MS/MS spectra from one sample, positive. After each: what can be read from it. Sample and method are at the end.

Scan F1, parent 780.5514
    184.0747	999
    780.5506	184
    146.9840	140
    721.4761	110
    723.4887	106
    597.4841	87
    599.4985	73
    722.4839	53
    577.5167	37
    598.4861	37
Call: Tentative composition C42H80NNaO8P+. Likely class: Glycerophospholipids. Elutes at 11.0 min.
Annotated peaks: m/z 146.9840 C4H4O4P+; m/z 184.0747 C12H10NO+; m/z 721.4761 C39H71NaO8P+; m/z 723.4887 C39H73NaO8P+; m/z 780.5506 precursor

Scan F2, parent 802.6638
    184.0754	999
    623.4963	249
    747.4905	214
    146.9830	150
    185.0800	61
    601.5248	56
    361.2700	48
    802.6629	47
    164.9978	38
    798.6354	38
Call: Tentatively the lipid PC O-38:1 (C46H92NO7P, [M+H]+). This scan alone may not settle the call. Elutes at 11.0 min.
Annotated peaks: m/z 146.9830 C4H4O4P+; m/z 184.0754 C12H10NO+; m/z 623.4963 C34H72O7P+; m/z 802.6629 precursor

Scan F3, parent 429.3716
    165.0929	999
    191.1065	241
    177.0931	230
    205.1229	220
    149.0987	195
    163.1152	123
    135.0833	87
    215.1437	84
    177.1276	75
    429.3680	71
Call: The ion is C29H49O2+. This scan alone may not settle the call. Much of the strong signal is not assigned to this ion. Elutes at 11.0 min.

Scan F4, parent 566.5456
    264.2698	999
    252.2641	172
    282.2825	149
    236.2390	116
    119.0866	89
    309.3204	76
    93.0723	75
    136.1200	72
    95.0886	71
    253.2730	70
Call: Tentative composition C36H72NO3+. This scan alone may not settle the call. Elutes at 11.0 min.

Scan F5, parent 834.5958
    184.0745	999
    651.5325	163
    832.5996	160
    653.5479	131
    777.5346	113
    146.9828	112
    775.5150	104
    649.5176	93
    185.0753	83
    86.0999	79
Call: C48H85NO8P+; most likely C48H84NO8P as [M+H]+. No structure assigned. Likely class: Glycerophospholipids. Elutes at 11.1 min.
Annotated peaks: m/z 146.9828 C4H4O4P+; m/z 184.0745 C12H10NO+

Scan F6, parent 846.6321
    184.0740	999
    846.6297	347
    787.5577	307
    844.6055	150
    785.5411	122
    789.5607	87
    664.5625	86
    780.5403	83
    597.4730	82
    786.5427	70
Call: Tentative composition C50H89NO7P+. This scan alone may not settle the call. Elutes at 11.1 min.

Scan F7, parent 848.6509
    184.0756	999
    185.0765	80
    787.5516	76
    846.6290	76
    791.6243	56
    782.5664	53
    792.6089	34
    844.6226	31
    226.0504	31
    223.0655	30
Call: Probably PC O-42:6, C50H90NO7P, as [M+H]+. This scan alone may not settle the call. Elutes at 11.3 min.
Annotated peaks: m/z 184.0756 C12H10NO+

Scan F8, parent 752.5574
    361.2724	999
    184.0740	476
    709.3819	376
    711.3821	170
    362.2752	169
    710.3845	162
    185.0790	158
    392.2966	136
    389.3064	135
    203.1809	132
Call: The ion is C43H79NO7P+. Elutes at 11.4 min.

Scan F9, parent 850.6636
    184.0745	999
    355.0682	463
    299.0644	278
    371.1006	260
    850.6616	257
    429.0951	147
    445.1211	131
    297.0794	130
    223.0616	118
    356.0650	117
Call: C50H93NO7P+; most likely C50H92NO7P as [M+H]+. No structure assigned. Elutes at 11.4 min.

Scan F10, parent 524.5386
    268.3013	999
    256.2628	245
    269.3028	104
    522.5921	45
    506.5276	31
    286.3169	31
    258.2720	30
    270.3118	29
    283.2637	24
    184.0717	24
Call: The ion is C34H70NO2+. This scan alone may not settle the call. Elutes at 11.4 min.

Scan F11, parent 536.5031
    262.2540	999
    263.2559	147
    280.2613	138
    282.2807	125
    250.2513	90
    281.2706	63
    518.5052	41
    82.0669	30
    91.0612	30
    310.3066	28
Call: The ion is C34H66NO3+. This scan alone may not settle the call. Elutes at 11.4 min.

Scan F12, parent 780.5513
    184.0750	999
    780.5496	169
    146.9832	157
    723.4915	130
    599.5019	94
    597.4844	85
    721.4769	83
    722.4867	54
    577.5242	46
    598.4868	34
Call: Tentative composition C42H80NNaO8P+. Likely class: Glycerophospholipids. Elutes at 11.5 min.
Annotated peaks: m/z 146.9832 C4H4O4P+; m/z 184.0750 C12H10NO+; m/z 721.4769 C39H71NaO8P+; m/z 723.4915 C39H73NaO8P+; m/z 780.5496 precursor

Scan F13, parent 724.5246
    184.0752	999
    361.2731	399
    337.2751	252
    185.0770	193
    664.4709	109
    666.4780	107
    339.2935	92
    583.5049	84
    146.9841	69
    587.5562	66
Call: Tentative composition C41H75NO7P+. Likely class: Glycerophospholipids. Elutes at 11.5 min.
Annotated peaks: m/z 146.9841 C4H4O4P+; m/z 184.0752 C12H10NO+; m/z 337.2751 C24H35N+•; m/z 361.2731 C23H37O3+; m/z 583.5049 C39H67O3+; m/z 664.4709 C38H67NO6P+

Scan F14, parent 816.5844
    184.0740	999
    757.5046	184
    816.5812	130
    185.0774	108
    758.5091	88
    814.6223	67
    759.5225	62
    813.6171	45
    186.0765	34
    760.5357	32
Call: The ion is C46H84NNaO7P+. This ion alone may not settle the call. Elutes at 11.6 min.

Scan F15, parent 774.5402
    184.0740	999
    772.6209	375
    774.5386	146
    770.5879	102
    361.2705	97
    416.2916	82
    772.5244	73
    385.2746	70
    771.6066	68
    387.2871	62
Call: Tentative composition C45H77NO7P+. This scan alone may not settle the call. Elutes at 11.8 min.

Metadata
Organism: Homo sapiens
Instrument: maXis
Preparation in this study: Sputum extracted with ethyl acetate then methanol, diluted in methanol with ampicillin internal standard; Bruker maXis Impact II LC-MS/MS, Kinetex C18 UPLC column, 14 min water-acetonitrile gradient.
Method: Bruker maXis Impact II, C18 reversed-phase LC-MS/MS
Extract: ethyl acetate and methanol
Material: sputum
Clinical group: cystic fibrosis
Data set: Longitudinal CF Sputum Samples
